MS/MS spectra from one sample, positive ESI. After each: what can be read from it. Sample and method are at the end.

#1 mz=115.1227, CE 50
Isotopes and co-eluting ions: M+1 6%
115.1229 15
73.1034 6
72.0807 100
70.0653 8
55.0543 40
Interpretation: C6H15N2+; most likely C6H14N2 as [M+H]+. No structure assigned. Retention 794 s.
Fragment ions: 55.0543: C4H7+ (loss of C2H8N2) | 70.0653: C4H8N+ (loss of C2H7N) | 72.0807: C4H10N+ (loss of C2H5N) | 115.1229: precursor
Possible structures for C6H14N2 [M+H]+ (probability): 2,4,5-trimethylimidazolidine, CC1NC(C)C(C)N1 0.05 | 2-methyl-1,3-diazepane, CC1NCCCCN1 0.04 | N'-ethenylbutane-1,4-diamine, C=CNCCCCN 0.04 | 2-(aziridin-1-yl)-2-methylpropan-1-amine, CC(C)(CN)N1CC1 0.03 | none of these 0.84

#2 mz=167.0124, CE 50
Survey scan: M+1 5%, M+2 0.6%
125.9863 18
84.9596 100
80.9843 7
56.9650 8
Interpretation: Likely inorganic or metal-containing ion. Retention 794 s.

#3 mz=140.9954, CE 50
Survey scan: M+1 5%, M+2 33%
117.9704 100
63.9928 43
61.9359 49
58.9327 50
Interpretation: Likely inorganic or metal-containing ion. Retention 793 s.

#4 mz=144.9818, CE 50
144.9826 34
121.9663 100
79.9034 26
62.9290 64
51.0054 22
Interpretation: Likely inorganic or metal-containing ion. The spectrum may be mixed. Retention 794 s.

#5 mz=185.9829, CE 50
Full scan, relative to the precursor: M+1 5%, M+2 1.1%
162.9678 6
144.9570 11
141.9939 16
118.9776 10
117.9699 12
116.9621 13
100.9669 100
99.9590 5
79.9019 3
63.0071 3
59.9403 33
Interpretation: Likely inorganic or metal-containing ion. Retention 791 s.

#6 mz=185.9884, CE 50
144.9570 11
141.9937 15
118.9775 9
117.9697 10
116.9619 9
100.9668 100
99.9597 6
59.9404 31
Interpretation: Likely inorganic or metal-containing ion. The spectrum may be mixed. Retention 790 s.

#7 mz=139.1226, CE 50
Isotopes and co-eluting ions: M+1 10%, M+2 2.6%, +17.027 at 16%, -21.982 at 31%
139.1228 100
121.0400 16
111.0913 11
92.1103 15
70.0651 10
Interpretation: The ion is C8H15N2+. Retention 790 s.

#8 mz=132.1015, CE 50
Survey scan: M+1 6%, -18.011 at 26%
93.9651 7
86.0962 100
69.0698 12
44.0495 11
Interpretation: [M+H]+ of C6H13NO2; probably Leucine, CC(C)CC(N)C(=O)O or a near isomer. Retention 792 s.
Fragment ions: 44.0495: C2H6N+ (loss of C4H8O2) | 69.0698: C5H9+ (loss of CH5NO2) | 86.0962: C5H12N+ (loss of CH2O2)
Possible structures for C6H13NO2 [M+H]+ (probability): Leucine, CC(C)CC(N)C(=O)O 0.82 | none of these 0.18

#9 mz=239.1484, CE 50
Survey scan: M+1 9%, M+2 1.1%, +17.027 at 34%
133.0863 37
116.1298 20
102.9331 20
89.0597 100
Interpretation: C10H23O6+; most likely C10H22O6 as [M+H]+. No structure assigned. Retention 794 s.
Fragment ions: 89.0597: C4H9O2+ | 133.0863: C6H13O3+
Possible structures for C10H22O6 [M+H]+ (probability): pentaethylene glycol, OCCOCCOCCOCCOCCO 0.37 | none of these 0.63

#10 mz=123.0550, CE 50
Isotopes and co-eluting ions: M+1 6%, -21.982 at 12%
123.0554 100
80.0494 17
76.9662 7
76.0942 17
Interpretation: The ion is C6H7N2O+. A better scan would help confirm this. Retention 793 s.

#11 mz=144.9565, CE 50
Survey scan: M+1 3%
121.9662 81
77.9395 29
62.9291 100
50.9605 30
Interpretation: Likely inorganic or metal-containing ion. Retention 790 s.

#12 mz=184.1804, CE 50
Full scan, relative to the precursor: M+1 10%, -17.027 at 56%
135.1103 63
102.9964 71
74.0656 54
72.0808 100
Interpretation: The ion is C10H22N3+. A better scan would help confirm this. Some main peaks are unassigned, so the spectrum may be mixed. Retention 791 s.

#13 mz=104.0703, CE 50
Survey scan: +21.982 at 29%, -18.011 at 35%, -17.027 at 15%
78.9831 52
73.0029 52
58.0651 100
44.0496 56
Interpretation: C4H10NO2+; most likely C4H9NO2 as [M+H]+. No structure assigned. Retention 791 s.
Fragment ions: 44.0496: C2H6N+ (loss of C2H4O2) | 58.0651: C3H8N+ (loss of CH2O2)
Possible structures for C4H9NO2 [M+H]+ (probability): Dimethylglycine, CN(C)CC(=O)O 0.26 | none of these 0.74

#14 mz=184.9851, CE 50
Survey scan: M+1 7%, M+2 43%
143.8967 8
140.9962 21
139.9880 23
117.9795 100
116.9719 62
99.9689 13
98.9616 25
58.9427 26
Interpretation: Likely inorganic or metal-containing ion. Retention 791 s.

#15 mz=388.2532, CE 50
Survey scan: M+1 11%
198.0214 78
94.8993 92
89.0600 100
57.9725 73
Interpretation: [M+NH4]+ of C16H34O9; best candidate, uncertain: Octaethylene glycol, OCCOCCOCCOCCOCCOCCOCCOCCO. Some main peaks are unassigned, so the spectrum may be mixed. Retention 790 s.

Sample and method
MS platform: Thermo Orbitrap Exploris 240
Sample metadata: run type: blank
Data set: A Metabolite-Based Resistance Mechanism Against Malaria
